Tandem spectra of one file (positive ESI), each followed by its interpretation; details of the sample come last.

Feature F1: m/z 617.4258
57.0704(1945) [C4H9+ (piece *CCCC)] 71.0858(3411) [C5H11+ (piece *CCCCC)] 85.1013(2432) [C6H13+ (piece *CCCCCC)] 87.0442(2006) [C4H7O2+] 89.0598(10000) [C4H9O2+ (piece *CCOCCO)] 121.0649(1665) [C8H9O+] 133.0860(5054) [C6H13O3+ (piece *CCOCCOCCO)] 247.2053(1400) [C17H27O+ (piece *CCOc1ccc(CCCCCCCCC)cc1)] 291.2317(1649) [C19H31O2+ (piece *CCOCCOc1ccc(CCCCCCCCC)cc1)] 617.4279(1985) [precursor]
What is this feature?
[M+H]+ of C33H60O10, probably Nonoxynol-9, CCCCCCCCCc1ccc(OCCOCCOCCOCCOCCOCCOCCOCCOCCO)cc1. Class: Phenol ethers. Confidence 0.75. Elutes at 412 s.
Possible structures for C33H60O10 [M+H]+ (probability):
  Nonoxynol-9, CCCCCCCCCc1ccc(OCCOCCOCCOCCOCCOCCOCCOCCOCCO)cc1: 0.75
  CCC(C)CC(C)(CC)c1ccc(OCCOCCOCCOCCOCCOCCOCCOCCOCCO)cc1: 0.04
  none of these: 0.21

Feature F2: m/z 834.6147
57.0704(4131) [C4H9+] 69.0703(587) [C5H9+] 71.0858(3965) [C5H11+] 73.0651(980) [C4H9O+] 85.1013(2482) [C6H13+] 87.0442(1727) [C4H7O2+] 89.0598(10000) [C4H9O2+] 117.0911(1002) [C6H13O2+] 133.0860(5542) [C6H13O3+] 177.1121(1283) [C8H17O4+]
Best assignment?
C41H88NO15+; most likely C41H84O15 as [M+NH4]+. No structure assigned. Confidence 0.83. Elutes at 410 s.
Possible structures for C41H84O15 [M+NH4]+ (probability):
  CCCCCCCCCCCCCOCCOCCOCCOCCOCCOCCOCCOCCOCCOCCOCCOCCOCCOCCO: 0.28
  CC(C)CCCCCCCCCCOCCOCCOCCOCCOCCOCCOCCOCCOCCOCCOCCOCCOCCOCCO: 0.06
  none of these: 0.66

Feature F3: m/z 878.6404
57.0704(3494) [C4H9+] 69.0702(576) [C5H9+] 71.0858(3630) [C5H11+] 73.0651(987) [C4H9O+] 85.1013(2554) [C6H13+] 87.0441(1713) [C4H7O2+] 89.0598(10000) [C4H9O2+] 117.0910(1036) [C6H13O2+] 133.0860(5566) [C6H13O3+] 177.1123(1296) [C8H17O4+]
Annotation?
Tentatively CCCCCCCCCCCCCOCCOCCOCCOCCOCCOCCOCCOCCOCCOCCOCCOCCOCCOCCOCCO or a related isomer (C43H88O16, [M+NH4]+). Class: Organooxygen compounds. Confidence 0.51. Elutes at 413 s.
Possible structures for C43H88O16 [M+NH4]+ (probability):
  CCCCCCCCCCCCCOCCOCCOCCOCCOCCOCCOCCOCCOCCOCCOCCOCCOCCOCCOCCO: 0.28
  CC(C)CCCCCCCCCCOCCOCCOCCOCCOCCOCCOCCOCCOCCOCCOCCOCCOCCOCCOCCO: 0.07
  none of these: 0.65

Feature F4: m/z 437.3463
57.0703(3809) [C4H9+] 71.0858(3301) [C5H11+] 81.0701(1174) [C6H9+] 85.1013(3809) [C6H13+] 89.0598(10000) [C4H9O2+] 133.0860(4517) [C6H13O3+] 154.0863(4375) 155.0707(1448) [C8H11O3+] 156.0733(1281) 180.9895(4187)
Annotation?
Tentatively CCCCCCCCCCCOCCOCCOCCOCCOCCOCCO or a related isomer (C23H48O7, [M+H]+). Class: Organooxygen compounds. This scan alone may not settle the call. Confidence 0.51. Elutes at 384 s.
Possible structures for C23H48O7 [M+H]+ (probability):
  CCCCCCCCCCCOCCOCCOCCOCCOCCOCCO: 0.51
  none of these: 0.49

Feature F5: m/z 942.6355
57.0704(1171) [C4H9+] 71.0858(2715) [C5H11+] 85.1013(1716) [C6H13+] 87.0442(3650) [C4H7O2+] 89.0598(10000) [C4H9O2+] 131.0704(1068) [C6H11O3+] 133.0860(5332) [C6H13O3+] 177.1121(948) [C8H17O4+] 247.2058(1469) [C17H27O+] 291.2318(1560) [C19H31O2+]
What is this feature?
Tentatively CCCCCCCCCc1ccc(OCCOCCOCCOCCOCCOCCOCCOCCOCCOCCOCCOCCOCCOCCOCCOCCO)cc1 or a related isomer (C47H88O17, [M+NH4]+). Confidence 0.52. Elutes at 405 s.
Possible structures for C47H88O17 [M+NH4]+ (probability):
  CCCCCCCCCc1ccc(OCCOCCOCCOCCOCCOCCOCCOCCOCCOCCOCCOCCOCCOCCOCCOCCO)cc1: 0.37
  CCCCCCC(C)(C)c1ccc(OCCOCCOCCOCCOCCOCCOCCOCCOCCOCCOCCOCCOCCOCCOCCOCCO)cc1: 0.07
  CCCCCC(C)(CC)c1ccc(OCCOCCOCCOCCOCCOCCOCCOCCOCCOCCOCCOCCOCCOCCOCCOCCO)cc1: 0.06
  CCCC(C)(CC(C)C)c1ccc(OCCOCCOCCOCCOCCOCCOCCOCCOCCOCCOCCOCCOCCOCCOCCOCCO)cc1: 0.06
  none of these: 0.44

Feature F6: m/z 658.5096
57.0704(4241) [C4H9+] 69.0702(602) [C5H9+] 71.0858(4534) [C5H11+] 73.0650(578) [C4H9O+] 85.1013(2507) [C6H13+] 87.0441(1038) [C4H7O2+] 89.0598(10000) [C4H9O2+] 117.0910(840) [C6H13O2+] 133.0860(5889) [C6H13O3+] 177.1122(1490) [C8H17O4+]
Identity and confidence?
Tentatively C13-Alcohol-10-ethoxylate, CCCCCCCCCCCCCOCCOCCOCCOCCOCCOCCOCCOCCOCCOCCO or a related isomer (C33H68O11, [M+NH4]+). Class: Organooxygen compounds. Confidence 0.53. Elutes at 413 s.
Possible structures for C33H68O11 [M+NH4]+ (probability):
  C13-Alcohol-10-ethoxylate, CCCCCCCCCCCCCOCCOCCOCCOCCOCCOCCOCCOCCOCCOCCO: 0.38
  CC(C)CCCCCCCCCCOCCOCCOCCOCCOCCOCCOCCOCCOCCOCCO: 0.04
  none of these: 0.58

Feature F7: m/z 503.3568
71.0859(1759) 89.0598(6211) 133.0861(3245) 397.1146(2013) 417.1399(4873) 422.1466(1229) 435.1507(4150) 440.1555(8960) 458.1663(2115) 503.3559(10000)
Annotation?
Best ion formula, uncertain: C25H52NaO8+. Another ion of the same compound would help confirm this. Elutes at 388 s.

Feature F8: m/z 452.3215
89.0598(9980) [C4H9O2+] 101.0961(1740) [C6H13O+ (piece *CCOCCCC)] 107.0703(2063) [C4H11O3+] 145.1224(7227) [C8H17O2+ (piece *CCOCCOCCCC)] 155.0704(9019) [C8H11O3+] 157.0860(1879) [C8H13O3+] 163.1330(10000) [C8H19O3+ (piece *OCCOCCOCCCC)] 217.1072(3062) [C10H17O5+] 255.1589(1693) 317.1958(4143)
What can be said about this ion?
[M+NH4]+ of C22H42O8, probably Bis[2-(2-butoxyethoxy)ethyl] hexandioate, CCCCOCCOCCOC(=O)CCCCC(=O)OCCOCCOCCCC. Confidence 0.71. Elutes at 386 s.
Possible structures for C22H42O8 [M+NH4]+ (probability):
  Bis[2-(2-butoxyethoxy)ethyl] hexandioate, CCCCOCCOCCOC(=O)CCCCC(=O)OCCOCCOCCCC: 0.71
  bis[2-(2-butoxyethoxy)ethyl] 2-propylpropanedioate, CCCCOCCOCCOC(=O)C(CCC)C(=O)OCCOCCOCCCC: 0.03
  none of these: 0.26

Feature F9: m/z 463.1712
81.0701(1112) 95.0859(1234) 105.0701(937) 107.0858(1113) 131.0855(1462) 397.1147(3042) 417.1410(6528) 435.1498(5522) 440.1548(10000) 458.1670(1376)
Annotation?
Fragments with one fitting formula: 131.0855 C10H11+, 107.0858 C8H11+, 105.0701 C8H9+, 95.0859 C7H11+, 81.0701 C6H9+. Elutes at 381 s.

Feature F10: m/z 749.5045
57.0704(1752) [C4H9+] 71.0858(2913) [C5H11+] 85.1013(1492) [C6H13+] 87.0441(3020) [C4H7O2+] 89.0598(10000) [C4H9O2+] 121.0649(1334) [C8H9O+] 133.0860(5059) [C6H13O3+] 247.2054(1311) [C17H27O+] 291.2314(1163) [C19H31O2+] 749.5104(1038) [precursor]
Which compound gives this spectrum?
Tentatively CCCCCCCCCc1ccc(OCCOCCOCCOCCOCCOCCOCCOCCOCCOCCOCCOCCO)cc1 or a related isomer (C39H72O13, [M+H]+). Confidence 0.52. Elutes at 410 s.
Possible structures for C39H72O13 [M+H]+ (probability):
  CCCCCCCCCc1ccc(OCCOCCOCCOCCOCCOCCOCCOCCOCCOCCOCCOCCO)cc1: 0.38
  none of these: 0.62

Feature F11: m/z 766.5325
57.0704(1257) [C4H9+] 71.0858(3059) [C5H11+] 85.1013(1993) [C6H13+] 87.0442(2778) [C4H7O2+] 89.0598(10000) [C4H9O2+] 121.0649(1196) [C8H9O+] 133.0860(5708) [C6H13O3+] 177.1125(1238) [C8H17O4+] 247.2058(1709) [C17H27O+] 291.2318(1696) [C19H31O2+]
What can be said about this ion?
Tentatively CCCCCCCCCc1ccc(OCCOCCOCCOCCOCCOCCOCCOCCOCCOCCOCCOCCO)cc1 or a related isomer (C39H72O13, [M+NH4]+). Class: Phenol ethers. Confidence 0.53. Elutes at 407 s.
Possible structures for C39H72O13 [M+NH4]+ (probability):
  CCCCCCCCCc1ccc(OCCOCCOCCOCCOCCOCCOCCOCCOCCOCCOCCOCCO)cc1: 0.34
  CCCCCCC(C)(C)c1ccc(OCCOCCOCCOCCOCCOCCOCCOCCOCCOCCOCCOCCO)cc1: 0.10
  CCC(C)CCC(CC)c1ccc(OCCOCCOCCOCCOCCOCCOCCOCCOCCOCCOCCOCCO)cc1: 0.06
  CCCCC(CCCC)c1ccc(OCCOCCOCCOCCOCCOCCOCCOCCOCCOCCOCCOCCO)cc1: 0.03
  none of these: 0.47

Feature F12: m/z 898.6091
57.0704(1240) [C4H9+] 71.0858(2632) [C5H11+] 85.1013(1650) [C6H13+] 87.0442(3325) [C4H7O2+] 89.0598(10000) [C4H9O2+] 131.0703(983) [C6H11O3+] 133.0860(5054) [C6H13O3+] 177.1124(1201) [C8H17O4+] 247.2056(1710) [C17H27O+] 291.2314(1521) [C19H31O2+]
Best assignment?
Tentatively CCCCCCCCCc1ccc(OCCOCCOCCOCCOCCOCCOCCOCCOCCOCCOCCOCCOCCOCCOCCO)cc1 or a related isomer (C45H84O16, [M+NH4]+). Confidence 0.52. Elutes at 406 s.
Possible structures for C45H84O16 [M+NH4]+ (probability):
  CCCCCCCCCc1ccc(OCCOCCOCCOCCOCCOCCOCCOCCOCCOCCOCCOCCOCCOCCOCCO)cc1: 0.39
  CCC(C)CCC(CC)c1ccc(OCCOCCOCCOCCOCCOCCOCCOCCOCCOCCOCCOCCOCCOCCOCCO)cc1: 0.04
  none of these: 0.57

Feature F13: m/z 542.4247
57.0704(3384) [C4H9+] 59.0496(1102) [C3H7O+] 71.0858(3416) [C5H11+] 85.1013(2266) [C6H13+] 87.0442(1000) [C4H7O2+] 89.0598(10000) [C4H9O2+] 117.0908(476) [C6H13O2+] 121.0645(457) [C8H9O+] 133.0860(4368) [C6H13O3+] 177.1123(1537) [C8H17O4+]
Annotation?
Tentatively CCCCCCCCCCCOCCOCCOCCOCCOCCOCCOCCOCCO or a related isomer (C27H56O9, [M+NH4]+). Confidence 0.60. Elutes at 384 s.
Possible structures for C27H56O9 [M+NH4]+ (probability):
  CCCCCCCCCCCOCCOCCOCCOCCOCCOCCOCCOCCO: 0.60
  none of these: 0.40

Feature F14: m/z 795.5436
57.0704(607) [C4H9+] 71.0859(1237) [C5H11+] 73.0286(967) [C3H5O2+] 85.1016(597) [C6H13+] 87.0442(2113) [C4H7O2+] 89.0598(4214) [C4H9O2+] 121.0648(464) [C8H9O+] 133.0863(1759) [C6H13O3+] 305.2461(427) 795.5452(10000) [precursor]
Identity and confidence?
C39H80NaO14+; most likely C39H80O14 as [M+Na]+. No structure assigned. Class: Organooxygen compounds. Another ion of the same compound would help confirm this. Confidence 0.84. Elutes at 412 s.

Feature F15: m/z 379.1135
57.0703(854) [C4H9+] 71.0858(1666) [C5H11+] 85.1012(574) [C6H13+] 89.0599(851) [C4H9O2+] 105.0335(4399) [C7H5O+] 163.0756(10000) [C10H11O2+] 164.0790(350) 291.2314(642) 379.1138(775) [precursor]
What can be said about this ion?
C20H20NaO6+; most likely C20H20O6 as [M+Na]+. No structure assigned. Class: Benzene and substituted derivatives. Confidence 0.77. Elutes at 389 s.
Possible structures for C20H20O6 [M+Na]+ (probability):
  CC(COC(=O)C(C)OC(=O)c1ccccc1)OC(=O)c1ccccc1 (in silico): 0.06
  CC(COC(=O)c1ccccc1)OC(=O)C(C)OC(=O)c1ccccc1 (in silico): 0.04
  none of these: 0.90

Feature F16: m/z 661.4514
57.0704(1853) [C4H9+] 71.0858(3264) [C5H11+] 85.1013(1917) [C6H13+] 87.0442(2499) [C4H7O2+] 89.0598(10000) [C4H9O2+] 121.0649(1677) [C8H9O+] 133.0860(5576) [C6H13O3+] 247.2057(1521) [C17H27O+] 291.2316(1514) [C19H31O2+] 661.4543(1213) [precursor]
Best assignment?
Tentatively CCCCCCCCCc1ccc(OCCOCCOCCOCCOCCOCCOCCOCCOCCOCCO)cc1 or a related isomer (C35H64O11, [M+H]+). Class: Phenol ethers. Confidence 0.52. Elutes at 411 s.
Possible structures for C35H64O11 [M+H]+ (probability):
  CCCCCCCCCc1ccc(OCCOCCOCCOCCOCCOCCOCCOCCOCCOCCO)cc1: 0.33
  CC(C)CC(C)CC(C)c1ccc(OCCOCCOCCOCCOCCOCCOCCOCCOCCOCCO)cc1: 0.08
  CC(C)C(C)CC(C)(C)c1ccc(OCCOCCOCCOCCOCCOCCOCCOCCOCCOCCO)cc1: 0.06
  CCCCCCC(C)(C)c1ccc(OCCOCCOCCOCCOCCOCCOCCOCCOCCOCCO)cc1: 0.04
  CCCCCCCCCc1ccccc1OCCOCCOCCOCCOCCOCCOCCOCCOCCOCCO: 0.03
  none of these: 0.46

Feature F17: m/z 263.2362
67.0545(3091) [C5H7+] 81.0701(6328) [C6H9+] 95.0855(5840) [C7H11+] 109.1013(4583) [C8H13+] 121.1012(2336) [C9H13+] 123.1168(2059) [C9H15+] 133.1012(2384) [C10H13+] 147.1171(2047) [C11H15+] 245.2265(5122) [C18H29+ loss of H2O] 263.2370(10000) [precursor]
Which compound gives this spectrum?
The ion is C18H31O+. Class: Fatty Acyls. Confidence 1.00. Elutes at 387 s.

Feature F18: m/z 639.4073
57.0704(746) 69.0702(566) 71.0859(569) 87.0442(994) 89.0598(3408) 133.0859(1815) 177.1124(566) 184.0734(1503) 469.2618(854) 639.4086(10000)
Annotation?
Fragments with one fitting formula: 133.0859 C6H13O3+, 89.0598 C4H9O2+, 87.0442 C4H7O2+, 71.0859 C5H11+, 69.0702 C5H9+, 57.0704 C4H9+. Often a marker: 133.0859 (polyethylene glycol unit), 89.0598 (polyethylene glycol unit); isomers are possible. Ranked ion formulas (unconfirmed): C33H60NaO10+ (90% of fragment height). Elutes at 413 s.

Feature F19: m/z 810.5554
57.0704(1396) [C4H9+] 71.0858(3120) [C5H11+] 85.1013(1929) [C6H13+] 87.0442(2959) [C4H7O2+] 89.0598(10000) [C4H9O2+] 121.0649(1204) [C8H9O+] 133.0860(5708) [C6H13O3+] 177.1124(1008) [C8H17O4+] 247.2057(1483) [C17H27O+] 291.2319(1754) [C19H31O2+]
Annotation?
Tentatively CCCCCCCCCc1ccc(OCCOCCOCCOCCOCCOCCOCCOCCOCCOCCOCCOCCOCCO)cc1 or a related isomer (C41H76O14, [M+NH4]+). Confidence 0.52. Elutes at 406 s.
Possible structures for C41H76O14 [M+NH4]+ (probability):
  CCCCCCCCCc1ccc(OCCOCCOCCOCCOCCOCCOCCOCCOCCOCCOCCOCCOCCO)cc1: 0.23
  CCCCCCC(C)(C)c1ccc(OCCOCCOCCOCCOCCOCCOCCOCCOCCOCCOCCOCCOCCO)cc1: 0.05
  CCC(C)CCC(CC)c1ccc(OCCOCCOCCOCCOCCOCCOCCOCCOCCOCCOCCOCCOCCO)cc1: 0.05
  CCCCCC(C)(CC)c1ccc(OCCOCCOCCOCCOCCOCCOCCOCCOCCOCCOCCOCCOCCO)cc1: 0.03
  none of these: 0.64

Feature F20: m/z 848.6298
57.0340(808) [C3H5O+] 59.0496(10000) [C3H7O+] 89.0597(314) 115.0754(443) [C6H11O2+] 117.0910(3452) [C6H13O2+] 175.1327(1025) [C9H19O3+]
Annotation?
[M+NH4]+ of C42H86O15, probably CC(O)COC(C)COC(C)COC(C)COC(C)COC(C)COC(C)COC(C)COC(C)COC(C)COC(C)COC(C)COC(C)COC(C)CO. Confidence 0.78. Elutes at 385 s.
Possible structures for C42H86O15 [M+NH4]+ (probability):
  CC(O)COC(C)COC(C)COC(C)COC(C)COC(C)COC(C)COC(C)COC(C)COC(C)COC(C)COC(C)COC(C)COC(C)CO: 0.78
  none of these: 0.22

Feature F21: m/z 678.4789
57.0704(1250) [C4H9+] 71.0858(2837) [C5H11+] 85.1013(1654) [C6H13+] 87.0442(2070) [C4H7O2+] 89.0598(10000) [C4H9O2+] 121.0648(1530) [C8H9O+] 133.0860(5757) [C6H13O3+] 177.1123(1315) [C8H17O4+] 247.2056(1566) [C17H27O+] 291.2315(1637) [C19H31O2+]
Which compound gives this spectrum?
Tentatively CCCCCCCCCc1ccc(OCCOCCOCCOCCOCCOCCOCCOCCOCCOCCO)cc1 or a related isomer (C35H64O11, [M+NH4]+). Confidence 0.52. Elutes at 411 s.
Possible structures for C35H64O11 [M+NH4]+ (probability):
  CCCCCCCCCc1ccc(OCCOCCOCCOCCOCCOCCOCCOCCOCCOCCO)cc1: 0.18
  CCCCCCC(C)(C)c1ccc(OCCOCCOCCOCCOCCOCCOCCOCCOCCOCCO)cc1: 0.14
  CC(C)CC(C)CC(C)c1ccc(OCCOCCOCCOCCOCCOCCOCCOCCOCCOCCO)cc1: 0.06
  none of these: 0.62

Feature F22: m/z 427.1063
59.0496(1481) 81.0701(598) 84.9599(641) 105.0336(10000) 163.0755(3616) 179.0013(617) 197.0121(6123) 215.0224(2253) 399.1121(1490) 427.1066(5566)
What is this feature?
Losses from the precursor: CO to 399.1121. Fragments with one fitting formula: 81.0701 C6H9+, 59.0496 C3H7O+. Ranked ion formulas (unconfirmed): C19H23O9S+ (90% of fragment height). Elutes at 383 s.

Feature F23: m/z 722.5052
57.0704(1083) [C4H9+] 71.0858(2637) [C5H11+] 85.1013(1810) [C6H13+] 87.0441(2217) [C4H7O2+] 89.0598(10000) [C4H9O2+] 121.0648(1216) [C8H9O+] 133.0860(5679) [C6H13O3+] 177.1123(1240) [C8H17O4+] 247.2056(1520) [C17H27O+] 291.2316(1796) [C19H31O2+]
Best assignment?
Tentatively CCCCCCCCCc1ccc(OCCOCCOCCOCCOCCOCCOCCOCCOCCOCCOCCO)cc1 or a related isomer (C37H68O12, [M+NH4]+). Class: Phenol ethers. Confidence 0.53. Elutes at 410 s.
Possible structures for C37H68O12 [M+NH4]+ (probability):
  CCCCCCCCCc1ccc(OCCOCCOCCOCCOCCOCCOCCOCCOCCOCCOCCO)cc1: 0.37
  CCCCCCC(C)(C)c1ccc(OCCOCCOCCOCCOCCOCCOCCOCCOCCOCCOCCO)cc1: 0.11
  CCC(C)CCC(CC)c1ccc(OCCOCCOCCOCCOCCOCCOCCOCCOCCOCCOCCO)cc1: 0.06
  none of these: 0.46

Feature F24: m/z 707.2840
71.0857(1263) [C5H11+] 73.0287(1041) [C3H5O2+] 87.0439(1931) [C4H7O2+] 89.0597(7832) 93.0700(1042) [C7H9+] 105.0336(10000) [C7H5O+] 121.0648(1946) [C8H9O+] 133.0857(2971) 163.0756(4121) [C10H11O2+] 365.1363(4446) [C20H22NaO5+]
Which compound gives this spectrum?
Best ion formula, uncertain: C40H44NaO10+. Another ion of the same compound would help confirm this. Confidence 0.52. Elutes at 383 s.

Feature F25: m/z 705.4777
57.0704(1875) [C4H9+] 71.0858(3240) [C5H11+] 85.1013(2095) [C6H13+] 87.0442(3110) [C4H7O2+] 89.0598(10000) [C4H9O2+] 121.0649(1545) [C8H9O+] 133.0860(5405) [C6H13O3+] 147.0804(953) [C10H11O+] 247.2056(1674) [C17H27O+] 291.2317(1635) [C19H31O2+]
Annotation?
Tentatively CCCCCCCCCc1ccc(OCCOCCOCCOCCOCCOCCOCCOCCOCCOCCOCCO)cc1 or a related isomer (C37H68O12, [M+H]+). Class: Phenol ethers. Confidence 0.52. Elutes at 409 s.
Possible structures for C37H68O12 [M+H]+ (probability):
  CCCCCCCCCc1ccc(OCCOCCOCCOCCOCCOCCOCCOCCOCCOCCOCCO)cc1: 0.30
  none of these: 0.70

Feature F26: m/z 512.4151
57.0704(4514) [C4H9+] 69.0704(649) [C5H9+] 71.0858(4373) [C5H11+] 85.1013(3457) [C6H13+] 89.0598(10000) [C4H9O2+] 97.1013(706) [C7H13+] 133.0861(6074) [C6H13O3+] 177.1124(1743) [C8H17O4+] 327.2006(1111) [C14H31O8+] 495.3868(611)
Identity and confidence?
Tentatively Dodecylheptaglycol, CCCCCCCCCCCCOCCOCCOCCOCCOCCOCCOCCO or a related isomer (C26H54O8, [M+NH4]+). Class: Organooxygen compounds. Confidence 0.54. Elutes at 407 s.
Possible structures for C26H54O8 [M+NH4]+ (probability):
  Dodecylheptaglycol, CCCCCCCCCCCCOCCOCCOCCOCCOCCOCCOCCO: 0.54
  none of these: 0.46

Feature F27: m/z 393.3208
57.0704(5840) [C4H9+] 71.0859(4802) [C5H11+] 81.0701(1479) [C6H9+] 83.0856(1237) [C6H11+] 85.1013(5161) [C6H13+] 89.0598(10000) 97.1012(1266) [C7H13+] 109.1013(1143) [C8H13+] 133.0858(4944) 177.1120(1038)
Identity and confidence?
Tentatively 2-[2-[2-[2-(2-undecoxyethoxy)ethoxy]ethoxy]ethoxy]ethanol, CCCCCCCCCCCOCCOCCOCCOCCOCCO or a related isomer (C21H44O6, [M+H]+). Class: Organooxygen compounds. Confidence 0.68. Elutes at 385 s.
Possible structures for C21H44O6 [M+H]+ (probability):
  2-[2-[2-[2-(2-undecoxyethoxy)ethoxy]ethoxy]ethoxy]ethanol, CCCCCCCCCCCOCCOCCOCCOCCOCCO: 0.68
  none of these: 0.32

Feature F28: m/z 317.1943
57.0704(1169) [C4H9+] 71.0859(796) [C5H11+] 83.0492(931) [C5H7O+] 85.1013(654) [C6H13+] 89.0599(1030) [C4H9O2+] 111.0439(760) [C6H7O2+] 119.0859(978) [C9H11+] 155.0702(10000) [C8H11O3+] 160.0760(686) 173.0815(730) [C8H13O4+]
Which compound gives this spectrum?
Best ion formula, uncertain: C16H29O6+. Confidence 0.81. Elutes at 387 s.
Possible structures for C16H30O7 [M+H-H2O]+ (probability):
  6-[2-[2-(2-butoxyethoxy)ethoxy]ethoxy]-6-oxohexanoic acid, CCCCOCCOCCOCCOC(=O)CCCCC(=O)O: 0.18
  CCCCOCCOCCOC(=O)CCCCC(=O)OCCO (in silico): 0.06
  none of these: 0.76

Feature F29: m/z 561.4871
57.0704(3211) [C4H9+] 71.0858(4459) [C5H11+] 81.0701(2377) [C6H9+] 85.1013(2553) [C6H13+] 87.0441(2207) [C4H7O2+] 89.0598(10000) 95.0855(2644) [C7H11+] 121.0649(2575) [C8H9O+] 133.0859(4477) 561.4881(3274) [precursor]
What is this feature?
Best ion formula, uncertain: C36H65O4+. Confidence 0.56. Elutes at 403 s.

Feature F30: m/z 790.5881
57.0704(3794) [C4H9+] 69.0702(525) [C5H9+] 71.0858(3875) [C5H11+] 73.0651(876) [C4H9O+] 85.1013(2637) [C6H13+] 87.0442(1477) [C4H7O2+] 89.0598(10000) [C4H9O2+] 117.0911(905) [C6H13O2+] 133.0860(5210) [C6H13O3+] 177.1123(1246) [C8H17O4+]
What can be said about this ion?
C39H84NO14+; most likely C39H80O14 as [M+NH4]+. No structure assigned. Class: Organooxygen compounds. Confidence 0.90. Elutes at 411 s.
Possible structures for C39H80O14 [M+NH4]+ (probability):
  CCCCCCCCCCCCCOCCOCCOCCOCCOCCOCCOCCOCCOCCOCCOCCOCCOCCO: 0.26
  CC(C)CCCCCCCCCCOCCOCCOCCOCCOCCOCCOCCOCCOCCOCCOCCOCCOCCO: 0.05
  none of these: 0.69

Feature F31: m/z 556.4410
57.0704(4690) [C4H9+] 71.0859(4749) [C5H11+] 73.0651(695) [C4H9O+] 85.1014(2959) [C6H13+] 87.0441(1129) [C4H7O2+] 89.0598(10000) [C4H9O2+] 99.1170(544) [C7H15+] 133.0860(6401) [C6H13O3+] 138.0323(792) 177.1127(1775) [C8H17O4+]
Best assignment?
[M+NH4]+ of C28H58O9; probably Octaethylene glycol monododecyl ether, CCCCCCCCCCCCOCCOCCOCCOCCOCCOCCOCCOCCO or a near isomer. Class: Organooxygen compounds. Confidence 0.73. Elutes at 406 s.
Possible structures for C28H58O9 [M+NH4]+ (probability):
  Octaethylene glycol monododecyl ether, CCCCCCCCCCCCOCCOCCOCCOCCOCCOCCOCCOCCO: 0.73
  none of these: 0.27

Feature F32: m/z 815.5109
87.0443(2119) [C4H7O2+] 89.0599(5288) [C4H9O2+] 111.0419(649) [C4H8NaO2+] 121.0652(2998) [C8H9O+] 133.0860(2781) [C6H13O3+] 155.0684(597) [C6H12NaO3+] 165.0913(608) [C10H13O2+] 199.0948(1255) [C8H16NaO4+] 287.1462(748) [C12H24NaO6+] 815.5120(10000) [precursor]
Annotation?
Tentatively CCCCCCCCCc1ccc(OCCOCCOCCOCCOCCOCCOCCOCCOCCOCCOCCOCCOCCO)cc1 or a related isomer (C41H76O14, [M+Na]+). Confidence 0.50. Elutes at 406 s.
Possible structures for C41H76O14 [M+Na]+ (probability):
  CCCCCCCCCc1ccc(OCCOCCOCCOCCOCCOCCOCCOCCOCCOCCOCCOCCOCCO)cc1: 0.38
  CCCCCCCCCOCCOCCOCCOCCOCCOCCOCCOCCOCCOCCOCCOCCOCCOc1ccccc1: 0.07
  CCCCCCC(C)(C)c1ccc(OCCOCCOCCOCCOCCOCCOCCOCCOCCOCCOCCOCCOCCO)cc1: 0.03
  none of these: 0.52

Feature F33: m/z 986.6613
57.0704(1360) [C4H9+] 71.0858(2871) [C5H11+] 85.1013(1469) [C6H13+] 87.0442(4011) [C4H7O2+] 89.0598(10000) [C4H9O2+] 133.0860(5674) [C6H13O3+] 147.0805(1139) [C10H11O+] 177.1121(1283) [C8H17O4+] 247.2054(1542) [C17H27O+] 291.2321(1703) [C19H31O2+]
Annotation?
Tentatively CCCCCCCCCc1ccc(OCCOCCOCCOCCOCCOCCOCCOCCOCCOCCOCCOCCOCCOCCOCCOCCOCCO)cc1 or a related isomer (C49H92O18, [M+NH4]+). Class: Phenol ethers. Confidence 0.52. Elutes at 405 s.
Possible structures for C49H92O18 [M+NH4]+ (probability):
  CCCCCCCCCc1ccc(OCCOCCOCCOCCOCCOCCOCCOCCOCCOCCOCCOCCOCCOCCOCCOCCOCCO)cc1: 0.37
  CCCCCCC(C)(C)c1ccc(OCCOCCOCCOCCOCCOCCOCCOCCOCCOCCOCCOCCOCCOCCOCCOCCOCCO)cc1: 0.08
  CCCCCC(C)(CC)c1ccc(OCCOCCOCCOCCOCCOCCOCCOCCOCCOCCOCCOCCOCCOCCOCCOCCOCCO)cc1: 0.07
  none of these: 0.48

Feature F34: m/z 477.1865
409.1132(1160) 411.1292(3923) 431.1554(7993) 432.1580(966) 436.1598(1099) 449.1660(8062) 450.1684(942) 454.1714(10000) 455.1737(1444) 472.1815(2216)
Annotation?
No annotation. Elutes at 409 s.

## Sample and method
MS platform: Q Exactive
Method: C18 RP-UHPLC Q Exactive positive
Run type: blank
Title: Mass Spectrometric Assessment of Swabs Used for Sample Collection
Keywords: Swab, metabolomics, GNPS, feces
